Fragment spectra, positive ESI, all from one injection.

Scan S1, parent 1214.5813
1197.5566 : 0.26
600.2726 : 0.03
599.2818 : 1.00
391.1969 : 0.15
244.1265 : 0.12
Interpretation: Tentative composition C58H80N13O16+. This ion alone may not settle the call. Some main peaks are unassigned, so the spectrum may be mixed. Eluted at 618 s.

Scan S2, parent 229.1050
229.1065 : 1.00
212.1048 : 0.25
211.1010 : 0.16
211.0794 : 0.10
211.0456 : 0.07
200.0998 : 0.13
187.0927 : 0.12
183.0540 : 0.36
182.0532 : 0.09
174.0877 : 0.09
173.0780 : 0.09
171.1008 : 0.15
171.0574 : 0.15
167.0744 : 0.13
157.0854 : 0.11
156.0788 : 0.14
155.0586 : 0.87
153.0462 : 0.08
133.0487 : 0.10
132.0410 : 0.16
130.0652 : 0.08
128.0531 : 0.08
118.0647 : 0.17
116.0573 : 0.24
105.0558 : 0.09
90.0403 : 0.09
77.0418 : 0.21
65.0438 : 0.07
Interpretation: Composition C14H14NO2+; not identified further. The selected precursor is its M+1 isotope peak. Eluted at 619 s.

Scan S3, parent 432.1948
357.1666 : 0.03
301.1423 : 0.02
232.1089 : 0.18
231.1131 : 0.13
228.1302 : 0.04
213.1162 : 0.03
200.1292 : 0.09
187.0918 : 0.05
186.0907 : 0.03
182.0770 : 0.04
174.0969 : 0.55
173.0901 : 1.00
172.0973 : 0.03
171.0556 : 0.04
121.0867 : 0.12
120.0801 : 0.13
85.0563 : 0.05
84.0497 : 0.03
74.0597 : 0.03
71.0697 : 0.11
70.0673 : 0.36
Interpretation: Tentative composition C21H27N4O6+. The selected precursor is its M+1 isotope peak. Eluted at 619 s.

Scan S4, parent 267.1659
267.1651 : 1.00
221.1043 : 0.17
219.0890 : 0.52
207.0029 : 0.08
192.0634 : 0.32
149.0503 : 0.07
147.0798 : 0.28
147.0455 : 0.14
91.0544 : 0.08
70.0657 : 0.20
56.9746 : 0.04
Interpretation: By mass alone: 70.0657 C4H8N+. Eluted at 621 s.

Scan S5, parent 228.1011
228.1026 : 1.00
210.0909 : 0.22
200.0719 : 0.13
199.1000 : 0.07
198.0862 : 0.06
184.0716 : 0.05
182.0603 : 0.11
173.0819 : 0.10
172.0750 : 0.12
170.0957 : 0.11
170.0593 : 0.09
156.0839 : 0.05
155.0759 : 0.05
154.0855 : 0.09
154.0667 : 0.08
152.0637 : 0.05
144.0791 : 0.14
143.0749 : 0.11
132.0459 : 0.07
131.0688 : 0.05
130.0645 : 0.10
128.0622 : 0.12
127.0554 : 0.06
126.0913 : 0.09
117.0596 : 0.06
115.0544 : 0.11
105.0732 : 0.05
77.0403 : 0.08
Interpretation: Likely formula C14H13NO2 ([M+H]+, ion C14H14NO2+). Eluted at 622 s.

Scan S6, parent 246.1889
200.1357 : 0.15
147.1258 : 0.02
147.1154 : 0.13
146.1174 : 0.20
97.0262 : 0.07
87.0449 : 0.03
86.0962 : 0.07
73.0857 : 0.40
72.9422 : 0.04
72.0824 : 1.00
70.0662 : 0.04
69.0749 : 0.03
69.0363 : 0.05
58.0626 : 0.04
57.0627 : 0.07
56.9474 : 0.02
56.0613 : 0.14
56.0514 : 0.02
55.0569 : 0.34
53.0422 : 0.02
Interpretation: Tentative composition C12H25N2O3+. The selected precursor is its M+1 isotope peak. Eluted at 622 s.

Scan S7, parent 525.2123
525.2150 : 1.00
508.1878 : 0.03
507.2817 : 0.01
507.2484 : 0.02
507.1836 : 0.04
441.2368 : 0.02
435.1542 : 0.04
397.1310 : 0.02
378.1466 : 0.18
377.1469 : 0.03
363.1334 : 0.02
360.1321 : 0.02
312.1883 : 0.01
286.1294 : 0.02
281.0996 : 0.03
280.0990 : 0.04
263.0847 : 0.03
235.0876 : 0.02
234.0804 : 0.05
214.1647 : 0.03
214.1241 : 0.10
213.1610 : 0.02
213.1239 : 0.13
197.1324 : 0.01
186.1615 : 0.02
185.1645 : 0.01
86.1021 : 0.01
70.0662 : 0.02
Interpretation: Likely formula C24H31N5O7 ([M+Na]+, ion C24H31N5NaO7+). The selected precursor is its M+1 isotope peak. Eluted at 622 s.

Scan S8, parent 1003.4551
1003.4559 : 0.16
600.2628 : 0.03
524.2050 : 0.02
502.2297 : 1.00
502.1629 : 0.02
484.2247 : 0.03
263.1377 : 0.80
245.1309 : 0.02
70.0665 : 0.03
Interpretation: Tentative composition C48H63N10O14+. This ion alone may not settle the call. Eluted at 622 s.

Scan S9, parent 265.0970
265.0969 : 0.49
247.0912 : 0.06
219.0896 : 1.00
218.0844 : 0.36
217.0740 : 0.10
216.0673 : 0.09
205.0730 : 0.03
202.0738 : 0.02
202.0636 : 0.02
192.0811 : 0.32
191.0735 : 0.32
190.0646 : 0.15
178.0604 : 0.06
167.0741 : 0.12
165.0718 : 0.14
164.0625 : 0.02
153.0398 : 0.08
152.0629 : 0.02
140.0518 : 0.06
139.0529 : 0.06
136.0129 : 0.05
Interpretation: Likely formula C16H12N2O2 ([M+H]+, ion C16H13N2O2+). Eluted at 623 s.
Peak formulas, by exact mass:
m/z 167.0741 C12H9N+•
m/z 190.0646 C14H8N+ (loss of C2H5NO2)
m/z 191.0735 C14H9N+•
m/z 192.0811 C14H10N+ (loss of C2H3NO2)
m/z 218.0844 C15H10N2+•
m/z 265.0969 C16H13N2O2+ precursor
Ranked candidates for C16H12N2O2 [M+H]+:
Perlolyrine, OCc1ccc(-c2nccc3c2[nH]c2ccccc23)o1 0.09
[2-(9H-pyrido[3,4-b]indol-1-yl)furan-3-yl]methanol, OCc1ccoc1-c1nccc2c1[nH]c1ccccc12 0.04
not listed 0.87

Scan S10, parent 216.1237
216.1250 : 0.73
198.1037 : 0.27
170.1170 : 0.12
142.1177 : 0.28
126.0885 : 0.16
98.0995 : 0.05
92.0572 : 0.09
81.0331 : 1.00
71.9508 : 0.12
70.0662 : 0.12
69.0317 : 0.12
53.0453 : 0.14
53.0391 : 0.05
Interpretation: Ranked ion formulas (unconfirmed): C10H18NO4+ (score 0.68, explains 39%). Top candidate: [M+H]+ of C10H17NO4. Assuming C10H18NO4+: fragment formulas: 170.1170 C9H16NO2+, 81.0331 C5H5O+, 70.0662 C4H8N+, 53.0391 C4H5+. Losses from the precursor: C6H10O4 to 70.0662. Eluted at 626 s.

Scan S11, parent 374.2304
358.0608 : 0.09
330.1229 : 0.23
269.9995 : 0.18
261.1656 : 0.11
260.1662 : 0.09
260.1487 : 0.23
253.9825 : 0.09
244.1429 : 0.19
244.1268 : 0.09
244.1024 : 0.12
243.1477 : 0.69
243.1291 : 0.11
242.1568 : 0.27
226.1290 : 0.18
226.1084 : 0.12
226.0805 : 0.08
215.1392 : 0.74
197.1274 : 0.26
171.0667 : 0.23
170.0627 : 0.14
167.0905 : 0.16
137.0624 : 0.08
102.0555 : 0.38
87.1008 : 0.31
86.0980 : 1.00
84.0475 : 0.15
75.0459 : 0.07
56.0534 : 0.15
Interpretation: Tentative composition C17H32N3O6+. A better scan would help confirm this. Eluted at 626 s.

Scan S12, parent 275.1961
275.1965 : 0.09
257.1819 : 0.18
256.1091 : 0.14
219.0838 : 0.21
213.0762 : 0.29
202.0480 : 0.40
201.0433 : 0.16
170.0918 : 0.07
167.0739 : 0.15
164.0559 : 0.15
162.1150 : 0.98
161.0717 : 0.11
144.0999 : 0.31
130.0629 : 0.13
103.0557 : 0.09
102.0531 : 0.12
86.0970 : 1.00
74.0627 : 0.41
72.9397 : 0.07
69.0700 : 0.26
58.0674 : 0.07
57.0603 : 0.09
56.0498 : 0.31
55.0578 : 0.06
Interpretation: Tentative composition C13H27N2O4+. Eluted at 627 s.
Peak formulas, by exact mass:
m/z 56.0498 C3H6N+
m/z 69.0700 C5H9+
m/z 86.0970 C5H12N+ (loss of C8H15NO4)
m/z 162.1150 C10H14N2+•
m/z 275.1965 C13H27N2O4+ precursor

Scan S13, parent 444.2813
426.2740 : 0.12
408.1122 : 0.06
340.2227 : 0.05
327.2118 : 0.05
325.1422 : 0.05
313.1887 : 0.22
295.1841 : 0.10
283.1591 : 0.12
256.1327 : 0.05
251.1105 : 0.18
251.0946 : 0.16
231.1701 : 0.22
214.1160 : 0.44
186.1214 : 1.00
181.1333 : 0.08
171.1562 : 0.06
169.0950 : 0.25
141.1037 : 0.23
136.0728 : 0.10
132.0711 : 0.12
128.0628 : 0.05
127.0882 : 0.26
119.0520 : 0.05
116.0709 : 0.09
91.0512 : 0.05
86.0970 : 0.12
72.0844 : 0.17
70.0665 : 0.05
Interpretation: Tentative composition C20H38N5O6+. Eluted at 631 s.

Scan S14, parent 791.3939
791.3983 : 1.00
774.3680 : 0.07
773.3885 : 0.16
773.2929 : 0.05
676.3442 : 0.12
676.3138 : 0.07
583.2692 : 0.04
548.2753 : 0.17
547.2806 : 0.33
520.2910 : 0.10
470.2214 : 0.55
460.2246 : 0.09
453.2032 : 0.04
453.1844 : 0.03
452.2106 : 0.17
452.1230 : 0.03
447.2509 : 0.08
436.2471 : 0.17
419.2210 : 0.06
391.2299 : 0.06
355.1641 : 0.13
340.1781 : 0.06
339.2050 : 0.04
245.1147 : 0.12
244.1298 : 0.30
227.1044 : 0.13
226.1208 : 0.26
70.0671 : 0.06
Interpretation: Losses from the precursor: NH3 to 774.3680, H2O to 773.3885. Eluted at 633 s.

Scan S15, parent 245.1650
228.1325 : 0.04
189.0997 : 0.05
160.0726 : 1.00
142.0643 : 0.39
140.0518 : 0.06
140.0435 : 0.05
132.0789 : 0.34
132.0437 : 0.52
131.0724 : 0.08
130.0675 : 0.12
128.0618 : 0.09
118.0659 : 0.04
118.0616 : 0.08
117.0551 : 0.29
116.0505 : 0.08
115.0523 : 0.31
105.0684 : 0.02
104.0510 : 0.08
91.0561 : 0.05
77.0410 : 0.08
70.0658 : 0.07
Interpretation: By mass alone: 116.0505 C8H6N+, 70.0658 C4H8N+. Eluted at 633 s.

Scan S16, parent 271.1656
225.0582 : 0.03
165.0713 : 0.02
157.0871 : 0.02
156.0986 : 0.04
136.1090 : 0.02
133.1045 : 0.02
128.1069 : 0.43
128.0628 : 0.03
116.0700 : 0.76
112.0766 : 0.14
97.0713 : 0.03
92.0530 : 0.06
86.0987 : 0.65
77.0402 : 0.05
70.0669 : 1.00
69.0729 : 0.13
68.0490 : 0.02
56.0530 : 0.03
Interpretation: Composition C13H23N2O4+; not identified further. A better scan would help confirm this. Some main peaks are unassigned, so the spectrum may be mixed. Eluted at 636 s.

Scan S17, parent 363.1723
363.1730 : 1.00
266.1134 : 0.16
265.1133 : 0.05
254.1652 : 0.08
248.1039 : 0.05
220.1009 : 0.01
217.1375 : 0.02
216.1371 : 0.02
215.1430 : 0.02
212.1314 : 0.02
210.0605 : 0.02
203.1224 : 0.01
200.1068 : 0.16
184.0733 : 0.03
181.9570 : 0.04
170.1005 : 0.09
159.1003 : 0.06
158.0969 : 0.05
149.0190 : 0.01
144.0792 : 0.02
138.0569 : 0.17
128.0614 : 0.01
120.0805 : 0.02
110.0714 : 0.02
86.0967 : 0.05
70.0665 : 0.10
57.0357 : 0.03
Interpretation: By mass alone: 158.0969 C11H12N+, 120.0805 C8H10N+, 86.0967 C5H12N+. Eluted at 636 s.

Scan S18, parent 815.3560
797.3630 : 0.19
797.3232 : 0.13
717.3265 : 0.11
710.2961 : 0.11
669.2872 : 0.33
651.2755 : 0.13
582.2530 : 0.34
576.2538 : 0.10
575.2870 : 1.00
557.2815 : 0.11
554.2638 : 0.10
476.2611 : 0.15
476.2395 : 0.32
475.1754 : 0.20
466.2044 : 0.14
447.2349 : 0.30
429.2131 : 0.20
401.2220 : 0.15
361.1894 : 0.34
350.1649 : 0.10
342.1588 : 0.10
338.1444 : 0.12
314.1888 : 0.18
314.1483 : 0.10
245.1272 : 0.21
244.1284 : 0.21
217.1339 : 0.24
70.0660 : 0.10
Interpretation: By mass alone: 70.0660 C4H8N+. Eluted at 637 s.

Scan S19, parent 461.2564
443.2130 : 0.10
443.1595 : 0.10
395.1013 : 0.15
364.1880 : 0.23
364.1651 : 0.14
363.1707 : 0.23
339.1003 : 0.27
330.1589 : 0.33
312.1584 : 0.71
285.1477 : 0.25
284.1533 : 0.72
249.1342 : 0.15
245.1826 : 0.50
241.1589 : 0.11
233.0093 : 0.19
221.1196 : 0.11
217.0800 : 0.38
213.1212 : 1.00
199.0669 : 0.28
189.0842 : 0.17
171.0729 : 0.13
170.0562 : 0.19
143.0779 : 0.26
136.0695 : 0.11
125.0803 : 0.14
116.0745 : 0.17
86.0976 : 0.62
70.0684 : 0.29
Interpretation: By mass alone: 86.0976 C5H12N+. Eluted at 639 s.

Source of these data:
Source given for the study: vinegar
Acquired on: Agilent 5977B,  TripleTOF5600
Sample metadata: material: commercial vinegar
Dataset: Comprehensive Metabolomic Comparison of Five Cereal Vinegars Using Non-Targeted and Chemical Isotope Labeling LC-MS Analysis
